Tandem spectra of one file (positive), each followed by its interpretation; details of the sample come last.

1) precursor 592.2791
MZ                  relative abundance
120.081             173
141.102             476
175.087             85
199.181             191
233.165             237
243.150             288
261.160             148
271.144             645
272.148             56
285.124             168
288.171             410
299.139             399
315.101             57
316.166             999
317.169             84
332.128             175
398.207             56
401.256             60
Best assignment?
By mass alone: 141.102 C7H13N2O+. Formula: undetermined. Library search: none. tR 317 s.

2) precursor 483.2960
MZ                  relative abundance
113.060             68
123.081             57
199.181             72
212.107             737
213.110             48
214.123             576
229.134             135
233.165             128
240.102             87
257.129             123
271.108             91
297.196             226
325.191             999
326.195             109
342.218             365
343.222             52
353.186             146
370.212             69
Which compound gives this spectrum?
By mass alone: 123.081 C8H11O+, 113.060 C6H9O2+. Candidate ion formulas, none certain: C27H39N4O4+ (score 0.12, explains 97%). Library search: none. tR 321 s.

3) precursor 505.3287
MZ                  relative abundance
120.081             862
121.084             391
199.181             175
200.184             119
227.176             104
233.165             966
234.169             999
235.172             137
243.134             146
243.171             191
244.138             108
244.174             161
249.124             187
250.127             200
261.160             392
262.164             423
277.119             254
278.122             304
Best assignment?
C27H43N4O5+; most likely C27H42N4O5 as [M+H]+. No structure assigned. What was isolated is the M+2 isotope of that ion. tR 322 s.

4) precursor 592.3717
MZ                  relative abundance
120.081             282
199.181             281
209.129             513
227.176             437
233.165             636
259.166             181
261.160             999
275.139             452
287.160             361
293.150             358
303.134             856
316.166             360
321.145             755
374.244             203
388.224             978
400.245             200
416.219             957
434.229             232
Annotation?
Formula: undetermined. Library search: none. tR 327 s.

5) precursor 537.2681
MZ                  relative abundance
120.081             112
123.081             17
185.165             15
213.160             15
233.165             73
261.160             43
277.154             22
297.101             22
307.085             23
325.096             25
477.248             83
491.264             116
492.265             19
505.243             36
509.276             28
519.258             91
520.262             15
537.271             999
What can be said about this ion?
C27H38N4NaO6+; most likely C27H38N4O6 as [M+Na]+. No structure assigned. Another ion of the same compound would help confirm this. tR 329 s.
Peak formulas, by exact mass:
- 537.271 precursor
- 519.258 C27H36N4NaO5+ loss of H2O
- 509.276 C26H38N4NaO5+ loss of CO
- 505.243 C26H34N4NaO5+ loss of CH4O
- 491.264 C26H36N4NaO4+ loss of CH2O2
- 477.248 C25H34N4NaO4+ loss of C2H4O2
- 325.096 C18H15NO5+•
- 297.101 C17H15NO4+•
- 277.154 C15H21N2O3+
- 233.165 C14H21N2O+
- 213.160 C11H21N2O2+
- 185.165 C10H21N2O+
- 123.081 C8H11O+

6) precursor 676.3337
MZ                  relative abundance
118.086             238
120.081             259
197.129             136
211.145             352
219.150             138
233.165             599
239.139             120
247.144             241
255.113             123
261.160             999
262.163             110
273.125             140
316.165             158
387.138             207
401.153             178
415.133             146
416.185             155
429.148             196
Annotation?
By mass alone: 118.086 C5H12NO2+. Formula: undetermined. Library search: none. tR 338 s.

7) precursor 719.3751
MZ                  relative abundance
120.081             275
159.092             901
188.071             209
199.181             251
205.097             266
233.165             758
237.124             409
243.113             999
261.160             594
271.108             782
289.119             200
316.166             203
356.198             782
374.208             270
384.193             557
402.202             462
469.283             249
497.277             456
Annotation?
By mass alone: 159.092 C10H11N2+. Candidate ion formulas, none certain: C37H55N2O12+ (score 0.08, explains 100%). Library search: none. tR 339 s.

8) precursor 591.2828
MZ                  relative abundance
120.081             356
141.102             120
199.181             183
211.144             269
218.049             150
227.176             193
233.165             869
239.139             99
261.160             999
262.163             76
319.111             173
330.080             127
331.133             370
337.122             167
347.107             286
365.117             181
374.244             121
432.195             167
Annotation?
By mass alone: 141.102 C7H13N2O+. Formula: undetermined. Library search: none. tR 340 s.

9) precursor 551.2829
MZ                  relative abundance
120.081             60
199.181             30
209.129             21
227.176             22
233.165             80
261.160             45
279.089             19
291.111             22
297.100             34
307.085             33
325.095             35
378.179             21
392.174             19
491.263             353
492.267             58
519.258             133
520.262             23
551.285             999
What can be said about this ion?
Ion formula probably C28H40N4NaO6+. Another ion of the same compound would help confirm this. tR 356 s.
Peak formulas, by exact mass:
- 551.285 precursor
- 519.258 C27H36N4NaO5+ loss of CH4O
- 491.263 C26H36N4NaO4+ loss of C2H4O2
- 291.111 C16H16N2NaO2+
- 233.165 C14H21N2O+
- 227.176 C12H23N2O2+
- 209.129 C11H17N2O2+
- 199.181 C11H23N2O+

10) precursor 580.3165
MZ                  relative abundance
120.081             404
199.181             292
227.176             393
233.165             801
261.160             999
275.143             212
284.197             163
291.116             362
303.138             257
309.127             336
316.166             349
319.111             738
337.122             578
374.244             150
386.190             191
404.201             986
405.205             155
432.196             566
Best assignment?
Ion formula probably C28H46N5O6S+. Another ion of the same compound would help confirm this. tR 360 s.
Peak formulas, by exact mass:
- 432.196 C22H30N3O4S+
- 404.201 C21H30N3O3S+
- 386.190 C21H28N3O2S+
- 374.244 C21H32N3O3+
- 337.122 C16H21N2O4S+
- 284.197 C14H26N3O3+
- 261.160 C15H21N2O2+
- 233.165 C14H21N2O+
- 227.176 C12H23N2O2+
- 199.181 C11H23N2O+

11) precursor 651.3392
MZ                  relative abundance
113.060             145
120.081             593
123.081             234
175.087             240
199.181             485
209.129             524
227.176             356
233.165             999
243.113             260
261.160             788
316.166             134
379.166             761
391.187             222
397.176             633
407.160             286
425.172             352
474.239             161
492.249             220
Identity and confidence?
By mass alone: 123.081 C8H11O+. Formula: undetermined. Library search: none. tR 408 s.

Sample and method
Species: Streptomyces sp.
Mass spectrometer: Q Exactive
Preparation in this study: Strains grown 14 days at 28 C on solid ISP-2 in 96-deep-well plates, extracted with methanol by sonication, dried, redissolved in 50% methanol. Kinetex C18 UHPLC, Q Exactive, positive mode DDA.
Sample metadata: time: 14 days; material: culture extract; method: C18 reversed phase, positive mode DDA, Q Exactive; medium: ISP-2 agar; extract: methanol
Data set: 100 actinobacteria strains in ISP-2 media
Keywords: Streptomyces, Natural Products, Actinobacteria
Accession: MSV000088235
